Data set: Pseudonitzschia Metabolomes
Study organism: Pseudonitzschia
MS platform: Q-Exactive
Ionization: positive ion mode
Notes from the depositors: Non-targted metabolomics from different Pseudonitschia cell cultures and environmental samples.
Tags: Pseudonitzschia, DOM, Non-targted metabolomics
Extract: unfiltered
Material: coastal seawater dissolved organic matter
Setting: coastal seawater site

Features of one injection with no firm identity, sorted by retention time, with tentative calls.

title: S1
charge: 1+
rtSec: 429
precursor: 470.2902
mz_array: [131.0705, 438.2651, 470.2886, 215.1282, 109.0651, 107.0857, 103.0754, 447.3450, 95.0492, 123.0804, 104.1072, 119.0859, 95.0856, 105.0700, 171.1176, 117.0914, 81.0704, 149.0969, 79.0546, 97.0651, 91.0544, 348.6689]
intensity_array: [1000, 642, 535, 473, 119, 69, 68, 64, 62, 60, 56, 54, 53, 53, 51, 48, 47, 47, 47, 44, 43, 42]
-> By mass alone: 171.1176 C13H15+, 131.0705 C6H11O3+, 119.0859 C9H11+, 109.0651 C7H9O+, 107.0857 C8H11+, 105.0700 C8H9+, 104.1072 C5H14NO+, 95.0856 C7H11+.

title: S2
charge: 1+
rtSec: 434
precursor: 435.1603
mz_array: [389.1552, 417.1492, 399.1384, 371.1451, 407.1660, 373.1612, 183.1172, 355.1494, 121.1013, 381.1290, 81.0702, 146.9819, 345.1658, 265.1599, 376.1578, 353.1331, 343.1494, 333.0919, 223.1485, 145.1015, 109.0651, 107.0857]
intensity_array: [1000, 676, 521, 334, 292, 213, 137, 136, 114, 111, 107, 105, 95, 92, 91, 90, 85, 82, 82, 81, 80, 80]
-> By mass alone: 145.1015 C11H13+, 121.1013 C9H13+, 109.0651 C7H9O+, 107.0857 C8H11+, 81.0702 C6H9+.

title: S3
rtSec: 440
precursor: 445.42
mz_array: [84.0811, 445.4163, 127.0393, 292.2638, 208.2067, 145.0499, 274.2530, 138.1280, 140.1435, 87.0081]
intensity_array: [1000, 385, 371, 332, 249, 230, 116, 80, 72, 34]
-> By mass alone: 140.1435 C9H18N+, 138.1280 C9H16N+, 127.0393 C6H7O3+, 84.0811 C5H10N+.
